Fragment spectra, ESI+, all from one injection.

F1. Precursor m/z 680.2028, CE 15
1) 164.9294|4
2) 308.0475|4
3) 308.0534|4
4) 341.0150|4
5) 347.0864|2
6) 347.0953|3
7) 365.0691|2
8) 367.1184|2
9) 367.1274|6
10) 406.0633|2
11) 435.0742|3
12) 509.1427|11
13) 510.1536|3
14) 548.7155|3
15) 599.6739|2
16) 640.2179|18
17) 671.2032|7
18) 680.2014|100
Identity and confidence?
Likely multiply charged ion. Another ion of the same compound would help confirm this. The spectrum may be mixed. RT 716 s.

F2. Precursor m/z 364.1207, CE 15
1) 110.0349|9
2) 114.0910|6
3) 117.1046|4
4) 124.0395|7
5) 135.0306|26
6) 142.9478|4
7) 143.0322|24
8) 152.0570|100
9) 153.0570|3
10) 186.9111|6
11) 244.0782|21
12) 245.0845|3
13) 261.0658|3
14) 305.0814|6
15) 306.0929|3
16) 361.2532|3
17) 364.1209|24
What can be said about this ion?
By mass alone: 135.0306 C5H3N4O+, 110.0349 C4H4N3O+. Formula: undetermined. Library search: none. RT 738 s.

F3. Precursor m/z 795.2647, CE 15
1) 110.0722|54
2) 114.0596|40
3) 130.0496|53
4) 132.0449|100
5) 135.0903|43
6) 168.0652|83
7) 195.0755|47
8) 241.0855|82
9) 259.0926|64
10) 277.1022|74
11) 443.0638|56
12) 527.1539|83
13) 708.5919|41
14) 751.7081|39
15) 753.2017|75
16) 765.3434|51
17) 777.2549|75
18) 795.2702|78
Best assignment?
Formula: undetermined. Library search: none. The spectrum may be mixed. RT 768 s.

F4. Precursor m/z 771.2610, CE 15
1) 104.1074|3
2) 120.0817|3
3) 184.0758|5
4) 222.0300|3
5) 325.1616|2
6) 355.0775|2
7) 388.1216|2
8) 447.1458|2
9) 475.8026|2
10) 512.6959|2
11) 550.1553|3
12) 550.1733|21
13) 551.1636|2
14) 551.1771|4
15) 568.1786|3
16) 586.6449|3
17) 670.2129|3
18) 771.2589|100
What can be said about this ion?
By mass alone: 120.0817 C8H10N+, 104.1074 C5H14NO+. Formula: undetermined. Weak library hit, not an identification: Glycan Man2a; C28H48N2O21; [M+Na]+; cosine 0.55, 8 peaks. The spectrum may be mixed. RT 791 s.

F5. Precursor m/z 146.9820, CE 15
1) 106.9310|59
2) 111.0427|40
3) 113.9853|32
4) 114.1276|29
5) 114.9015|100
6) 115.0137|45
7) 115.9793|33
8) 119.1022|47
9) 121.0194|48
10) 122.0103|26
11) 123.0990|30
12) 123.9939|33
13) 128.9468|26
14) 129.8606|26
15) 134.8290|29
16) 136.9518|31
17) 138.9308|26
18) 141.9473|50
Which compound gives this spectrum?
Formula: undetermined. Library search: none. RT 797 s.

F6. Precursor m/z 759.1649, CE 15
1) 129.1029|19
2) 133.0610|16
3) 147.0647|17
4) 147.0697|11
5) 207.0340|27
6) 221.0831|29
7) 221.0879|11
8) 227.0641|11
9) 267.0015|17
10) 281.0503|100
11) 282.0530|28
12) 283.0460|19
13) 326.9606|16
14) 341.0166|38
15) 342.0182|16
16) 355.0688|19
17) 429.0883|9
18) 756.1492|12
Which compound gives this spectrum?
By mass alone: 129.1029 C6H13N2O+. Formula: undetermined. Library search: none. The spectrum may be mixed. RT 802 s.

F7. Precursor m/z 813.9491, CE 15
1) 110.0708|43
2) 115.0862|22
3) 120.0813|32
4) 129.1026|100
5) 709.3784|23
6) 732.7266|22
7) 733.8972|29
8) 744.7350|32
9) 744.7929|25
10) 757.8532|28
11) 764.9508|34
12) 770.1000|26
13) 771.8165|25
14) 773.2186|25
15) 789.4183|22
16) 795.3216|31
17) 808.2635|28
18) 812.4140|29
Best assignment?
By mass alone: 129.1026 C6H13N2O+, 120.0813 C8H10N+. Formula: undetermined. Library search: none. The spectrum may be mixed. RT 811 s.

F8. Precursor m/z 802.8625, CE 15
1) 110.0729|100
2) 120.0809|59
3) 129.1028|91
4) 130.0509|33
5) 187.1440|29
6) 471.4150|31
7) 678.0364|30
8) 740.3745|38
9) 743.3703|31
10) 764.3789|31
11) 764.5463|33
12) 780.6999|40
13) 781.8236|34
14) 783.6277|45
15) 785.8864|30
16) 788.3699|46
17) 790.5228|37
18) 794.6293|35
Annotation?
By mass alone: 130.0509 C5H8NO3+, 129.1028 C6H13N2O+, 120.0809 C8H10N+. Formula: undetermined. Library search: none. The spectrum may be mixed. RT 811 s.

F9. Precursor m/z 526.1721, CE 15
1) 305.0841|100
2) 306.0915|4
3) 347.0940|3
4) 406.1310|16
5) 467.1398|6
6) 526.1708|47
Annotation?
Formula: undetermined. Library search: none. RT 812 s.

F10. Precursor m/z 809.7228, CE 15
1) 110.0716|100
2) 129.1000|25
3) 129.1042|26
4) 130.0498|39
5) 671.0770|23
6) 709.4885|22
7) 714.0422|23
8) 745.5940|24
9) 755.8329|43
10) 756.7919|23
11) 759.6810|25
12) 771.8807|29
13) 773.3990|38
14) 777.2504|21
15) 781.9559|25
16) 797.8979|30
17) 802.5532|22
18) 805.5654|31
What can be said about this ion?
By mass alone: 130.0498 C5H8NO3+, 110.0716 C5H8N3+. Formula: undetermined. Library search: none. The spectrum may be mixed. RT 818 s.

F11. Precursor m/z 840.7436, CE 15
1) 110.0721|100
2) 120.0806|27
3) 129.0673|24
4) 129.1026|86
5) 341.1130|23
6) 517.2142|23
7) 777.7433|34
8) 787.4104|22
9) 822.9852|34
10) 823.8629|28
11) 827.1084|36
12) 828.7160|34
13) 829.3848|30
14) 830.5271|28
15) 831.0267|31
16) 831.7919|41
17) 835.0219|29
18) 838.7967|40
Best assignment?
By mass alone: 129.1026 C6H13N2O+, 120.0806 C8H10N+. Formula: undetermined. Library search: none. The spectrum may be mixed. RT 819 s.

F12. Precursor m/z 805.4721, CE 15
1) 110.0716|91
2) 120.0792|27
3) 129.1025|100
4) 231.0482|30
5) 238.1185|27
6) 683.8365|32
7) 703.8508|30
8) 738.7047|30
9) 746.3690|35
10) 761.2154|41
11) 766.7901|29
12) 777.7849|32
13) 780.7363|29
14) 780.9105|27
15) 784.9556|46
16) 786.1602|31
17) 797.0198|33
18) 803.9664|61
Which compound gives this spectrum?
By mass alone: 110.0716 C5H8N3+. Formula: undetermined. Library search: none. The spectrum may be mixed. RT 821 s.

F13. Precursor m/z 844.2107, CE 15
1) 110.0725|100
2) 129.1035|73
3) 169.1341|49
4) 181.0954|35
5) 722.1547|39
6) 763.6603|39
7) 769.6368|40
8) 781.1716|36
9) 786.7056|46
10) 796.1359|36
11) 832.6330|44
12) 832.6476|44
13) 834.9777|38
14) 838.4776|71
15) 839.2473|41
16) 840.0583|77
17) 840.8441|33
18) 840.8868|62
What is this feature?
By mass alone: 169.1341 C9H17N2O+, 129.1035 C6H13N2O+. Formula: undetermined. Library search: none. The spectrum may be mixed. RT 823 s.

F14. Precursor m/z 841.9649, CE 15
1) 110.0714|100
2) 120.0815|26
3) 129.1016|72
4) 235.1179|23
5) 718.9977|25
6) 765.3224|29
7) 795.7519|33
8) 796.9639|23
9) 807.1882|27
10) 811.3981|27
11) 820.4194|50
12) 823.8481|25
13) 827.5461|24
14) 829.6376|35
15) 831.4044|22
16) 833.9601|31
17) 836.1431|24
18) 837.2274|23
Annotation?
By mass alone: 120.0815 C8H10N+, 110.0714 C5H8N3+. Formula: undetermined. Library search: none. The spectrum may be mixed. RT 824 s.

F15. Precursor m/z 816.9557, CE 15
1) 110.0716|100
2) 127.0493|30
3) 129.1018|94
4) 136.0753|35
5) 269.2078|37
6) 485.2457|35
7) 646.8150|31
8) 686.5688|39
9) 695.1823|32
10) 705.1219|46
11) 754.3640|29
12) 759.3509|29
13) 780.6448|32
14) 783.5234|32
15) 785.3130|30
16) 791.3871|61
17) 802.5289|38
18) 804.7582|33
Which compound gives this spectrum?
By mass alone: 110.0716 C5H8N3+. Formula: undetermined. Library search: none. The spectrum may be mixed. RT 827 s.

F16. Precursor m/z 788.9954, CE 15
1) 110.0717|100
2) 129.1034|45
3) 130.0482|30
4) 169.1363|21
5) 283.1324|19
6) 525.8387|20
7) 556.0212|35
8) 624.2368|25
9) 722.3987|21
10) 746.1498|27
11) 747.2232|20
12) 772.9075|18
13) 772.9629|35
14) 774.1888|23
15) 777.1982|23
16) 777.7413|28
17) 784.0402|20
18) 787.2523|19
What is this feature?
By mass alone: 129.1034 C6H13N2O+, 110.0717 C5H8N3+. Formula: undetermined. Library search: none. The spectrum may be mixed. RT 828 s.

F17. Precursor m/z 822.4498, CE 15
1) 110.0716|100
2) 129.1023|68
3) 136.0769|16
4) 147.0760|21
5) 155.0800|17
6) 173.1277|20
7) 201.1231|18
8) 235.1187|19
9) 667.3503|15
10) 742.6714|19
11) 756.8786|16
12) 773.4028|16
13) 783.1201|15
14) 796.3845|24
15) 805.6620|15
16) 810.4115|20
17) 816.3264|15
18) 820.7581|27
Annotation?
By mass alone: 136.0769 C8H10NO+, 110.0716 C5H8N3+. Formula: undetermined. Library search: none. The spectrum may be mixed. RT 829 s.

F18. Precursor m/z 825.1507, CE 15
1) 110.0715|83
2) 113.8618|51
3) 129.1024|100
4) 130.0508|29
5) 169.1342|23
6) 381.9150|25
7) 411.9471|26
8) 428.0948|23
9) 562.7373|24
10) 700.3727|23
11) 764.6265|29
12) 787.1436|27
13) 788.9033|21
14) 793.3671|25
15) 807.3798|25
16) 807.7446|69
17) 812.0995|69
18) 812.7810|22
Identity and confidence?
Ion formula probably C24H41N7O17P3S+. The selected precursor is its M+1 isotope peak. The spectrum may be mixed. RT 832 s.

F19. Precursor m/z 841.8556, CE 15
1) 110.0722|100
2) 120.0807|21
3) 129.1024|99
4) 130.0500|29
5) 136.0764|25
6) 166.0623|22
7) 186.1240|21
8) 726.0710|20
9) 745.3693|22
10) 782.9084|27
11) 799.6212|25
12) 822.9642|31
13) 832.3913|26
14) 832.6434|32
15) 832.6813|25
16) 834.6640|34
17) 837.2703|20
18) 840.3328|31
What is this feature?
By mass alone: 136.0764 C8H10NO+, 130.0500 C5H8NO3+, 120.0807 C8H10N+. Formula: undetermined. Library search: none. The spectrum may be mixed. RT 833 s.

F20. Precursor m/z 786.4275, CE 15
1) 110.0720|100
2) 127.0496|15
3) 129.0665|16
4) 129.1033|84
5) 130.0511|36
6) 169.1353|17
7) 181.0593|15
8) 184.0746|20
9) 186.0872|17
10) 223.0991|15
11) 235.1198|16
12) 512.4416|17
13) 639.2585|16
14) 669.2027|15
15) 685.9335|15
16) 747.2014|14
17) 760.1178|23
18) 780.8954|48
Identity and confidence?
By mass alone: 130.0511 C5H8NO3+, 129.1033 C6H13N2O+, 129.0665 C5H9N2O2+. Formula: undetermined. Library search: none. The spectrum may be mixed. RT 833 s.

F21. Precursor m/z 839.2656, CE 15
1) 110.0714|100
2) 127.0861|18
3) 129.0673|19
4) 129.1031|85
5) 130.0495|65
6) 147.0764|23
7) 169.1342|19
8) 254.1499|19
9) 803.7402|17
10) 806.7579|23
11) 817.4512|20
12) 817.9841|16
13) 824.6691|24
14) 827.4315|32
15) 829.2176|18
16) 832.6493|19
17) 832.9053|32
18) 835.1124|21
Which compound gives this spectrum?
By mass alone: 169.1342 C9H17N2O+, 147.0764 C5H11N2O3+, 129.1031 C6H13N2O+, 110.0714 C5H8N3+. Formula: undetermined. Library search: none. The spectrum may be mixed. RT 836 s.

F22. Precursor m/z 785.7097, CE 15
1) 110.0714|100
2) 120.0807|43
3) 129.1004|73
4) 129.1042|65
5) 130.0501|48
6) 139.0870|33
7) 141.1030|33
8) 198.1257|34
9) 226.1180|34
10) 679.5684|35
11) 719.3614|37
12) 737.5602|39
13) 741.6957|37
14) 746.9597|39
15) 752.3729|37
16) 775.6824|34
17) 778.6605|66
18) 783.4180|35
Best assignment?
By mass alone: 141.1030 C7H13N2O+, 139.0870 C7H11N2O+, 130.0501 C5H8NO3+, 120.0807 C8H10N+, 110.0714 C5H8N3+. Formula: undetermined. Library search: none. The spectrum may be mixed. RT 836 s.

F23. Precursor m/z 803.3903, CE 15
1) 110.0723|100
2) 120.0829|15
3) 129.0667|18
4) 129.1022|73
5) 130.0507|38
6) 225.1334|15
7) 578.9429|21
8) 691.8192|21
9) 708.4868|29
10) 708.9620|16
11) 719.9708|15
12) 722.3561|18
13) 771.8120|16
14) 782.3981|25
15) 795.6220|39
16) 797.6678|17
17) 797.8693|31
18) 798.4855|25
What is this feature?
By mass alone: 130.0507 C5H8NO3+, 129.0667 C5H9N2O2+. Formula: undetermined. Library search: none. The spectrum may be mixed. RT 838 s.

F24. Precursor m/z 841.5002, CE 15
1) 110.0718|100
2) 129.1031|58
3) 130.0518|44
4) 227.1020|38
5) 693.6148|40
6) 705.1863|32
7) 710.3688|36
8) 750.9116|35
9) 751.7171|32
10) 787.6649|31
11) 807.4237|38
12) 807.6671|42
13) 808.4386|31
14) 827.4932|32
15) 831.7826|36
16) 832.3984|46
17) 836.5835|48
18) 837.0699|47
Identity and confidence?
By mass alone: 129.1031 C6H13N2O+, 110.0718 C5H8N3+. Formula: undetermined. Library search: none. The spectrum may be mixed. RT 843 s.

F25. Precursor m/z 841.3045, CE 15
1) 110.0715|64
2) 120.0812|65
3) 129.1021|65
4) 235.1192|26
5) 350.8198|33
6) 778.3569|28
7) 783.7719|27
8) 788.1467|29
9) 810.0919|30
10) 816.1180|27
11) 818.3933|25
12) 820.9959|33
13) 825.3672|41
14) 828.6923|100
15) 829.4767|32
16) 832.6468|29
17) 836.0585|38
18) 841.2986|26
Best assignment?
By mass alone: 120.0812 C8H10N+, 110.0715 C5H8N3+. Formula: undetermined. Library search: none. The spectrum may be mixed. RT 846 s.

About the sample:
MS platform: Waters SYNAPT G2-S
